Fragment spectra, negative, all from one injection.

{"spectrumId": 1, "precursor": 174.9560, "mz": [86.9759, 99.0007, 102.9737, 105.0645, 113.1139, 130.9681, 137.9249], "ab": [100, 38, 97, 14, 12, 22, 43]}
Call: Reads as calcium adduct ion (CaC4H2NO3Na-). Confidence 0.55. Eluted at 1.9 min. CE 15.

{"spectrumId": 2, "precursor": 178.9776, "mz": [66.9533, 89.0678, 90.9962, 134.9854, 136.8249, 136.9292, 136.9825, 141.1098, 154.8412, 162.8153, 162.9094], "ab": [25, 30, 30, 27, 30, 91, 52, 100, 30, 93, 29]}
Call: Reads as inorganic or metal-containing ion. This scan alone may not settle the call. Confidence 0.78. Eluted at 2.0 min. CE 15.

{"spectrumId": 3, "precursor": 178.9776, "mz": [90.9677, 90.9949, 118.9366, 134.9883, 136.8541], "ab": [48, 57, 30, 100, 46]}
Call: Reads as inorganic or metal-containing ion. This scan alone may not settle the call. Confidence 0.78. Eluted at 2.0 min. CE 15.

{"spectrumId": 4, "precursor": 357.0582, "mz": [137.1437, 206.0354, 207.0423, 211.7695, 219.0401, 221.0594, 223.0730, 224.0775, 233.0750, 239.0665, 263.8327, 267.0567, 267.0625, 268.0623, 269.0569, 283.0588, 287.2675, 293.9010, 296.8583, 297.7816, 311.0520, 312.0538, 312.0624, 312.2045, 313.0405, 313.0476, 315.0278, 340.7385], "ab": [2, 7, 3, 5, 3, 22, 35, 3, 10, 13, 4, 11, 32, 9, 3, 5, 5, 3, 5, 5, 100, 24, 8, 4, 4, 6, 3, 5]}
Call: Formula candidates: C14H17N2O5S2- (55% of fragment height). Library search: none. Eluted at 2.0 min. CE 15.

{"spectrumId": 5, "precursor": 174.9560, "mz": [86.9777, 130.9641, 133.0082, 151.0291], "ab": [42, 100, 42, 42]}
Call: Best ion formula, uncertain: CH5O6P2-. Some main peaks are unassigned, so the spectrum may be mixed. Eluted at 2.0 min. CE 15.

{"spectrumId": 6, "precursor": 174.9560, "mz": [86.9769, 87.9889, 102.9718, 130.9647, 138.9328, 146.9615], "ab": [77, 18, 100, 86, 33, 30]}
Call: Reads as inorganic or metal-containing ion. Confidence 0.80. Eluted at 2.0 min. CE 15.

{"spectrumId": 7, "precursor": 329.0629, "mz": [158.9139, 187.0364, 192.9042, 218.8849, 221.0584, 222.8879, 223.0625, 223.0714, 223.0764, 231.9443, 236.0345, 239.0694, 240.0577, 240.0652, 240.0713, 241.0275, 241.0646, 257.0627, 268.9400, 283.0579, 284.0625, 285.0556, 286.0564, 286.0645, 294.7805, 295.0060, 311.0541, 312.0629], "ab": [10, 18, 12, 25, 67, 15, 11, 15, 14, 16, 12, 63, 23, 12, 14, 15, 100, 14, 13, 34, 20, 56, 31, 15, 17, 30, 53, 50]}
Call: Neutral losses: H2O to 311.0541, CH2O2 to 283.0579. No confident formula. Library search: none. Eluted at 2.0 min. CE 15.

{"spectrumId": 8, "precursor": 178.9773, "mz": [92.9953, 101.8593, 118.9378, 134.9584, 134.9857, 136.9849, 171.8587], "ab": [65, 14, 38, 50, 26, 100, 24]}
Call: Reads as inorganic or metal-containing ion. Confidence 0.80. Eluted at 2.1 min. CE 15.

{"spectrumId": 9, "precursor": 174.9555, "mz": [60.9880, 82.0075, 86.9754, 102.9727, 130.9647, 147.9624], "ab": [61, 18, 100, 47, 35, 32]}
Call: Reads as calcium adduct ion (CaC4H2NO3Na-). Confidence 0.55. Eluted at 2.1 min. CE 15.

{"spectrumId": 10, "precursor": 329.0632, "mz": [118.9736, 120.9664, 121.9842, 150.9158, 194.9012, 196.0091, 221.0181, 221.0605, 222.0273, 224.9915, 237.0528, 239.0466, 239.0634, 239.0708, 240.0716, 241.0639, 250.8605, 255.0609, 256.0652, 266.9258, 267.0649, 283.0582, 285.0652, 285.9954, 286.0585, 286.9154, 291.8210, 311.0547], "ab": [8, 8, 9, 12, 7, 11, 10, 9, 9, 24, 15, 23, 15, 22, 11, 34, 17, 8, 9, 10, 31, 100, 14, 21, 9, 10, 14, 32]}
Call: Neutral losses: H2O to 311.0547, CH2O2 to 283.0582. No confident formula. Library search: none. Eluted at 2.2 min. CE 15.

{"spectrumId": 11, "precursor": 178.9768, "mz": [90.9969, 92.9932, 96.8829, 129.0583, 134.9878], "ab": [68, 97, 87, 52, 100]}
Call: Reads as inorganic or metal-containing ion. This scan alone may not settle the call. Confidence 0.76. Eluted at 2.2 min. CE 15.

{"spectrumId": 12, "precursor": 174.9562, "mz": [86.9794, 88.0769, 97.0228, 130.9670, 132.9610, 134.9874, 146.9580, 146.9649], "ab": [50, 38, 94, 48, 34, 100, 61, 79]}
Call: Best ion formula, uncertain: CH5O6P2-. Some main peaks are unassigned, so the spectrum may be mixed. Eluted at 2.2 min. CE 15.

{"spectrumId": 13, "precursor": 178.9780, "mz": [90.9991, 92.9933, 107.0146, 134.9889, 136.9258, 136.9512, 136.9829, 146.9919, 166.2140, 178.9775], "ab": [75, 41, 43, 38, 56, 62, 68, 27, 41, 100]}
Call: Reads as inorganic or metal-containing ion. This scan alone may not settle the call. Confidence 0.78. Eluted at 2.2 min. CE 15.

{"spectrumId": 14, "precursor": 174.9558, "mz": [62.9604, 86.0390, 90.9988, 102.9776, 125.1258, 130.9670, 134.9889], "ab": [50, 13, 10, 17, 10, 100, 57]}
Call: Best ion formula, uncertain: CH5O6P2-. Some main peaks are unassigned, so the spectrum may be mixed. Eluted at 2.3 min. CE 15.

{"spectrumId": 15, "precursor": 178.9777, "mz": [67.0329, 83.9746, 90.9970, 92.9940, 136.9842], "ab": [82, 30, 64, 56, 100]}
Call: Reads as inorganic or metal-containing ion. This scan alone may not settle the call. Confidence 0.78. Eluted at 2.3 min. CE 15.

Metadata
Acquired on: Waters SYNAPT G2-S
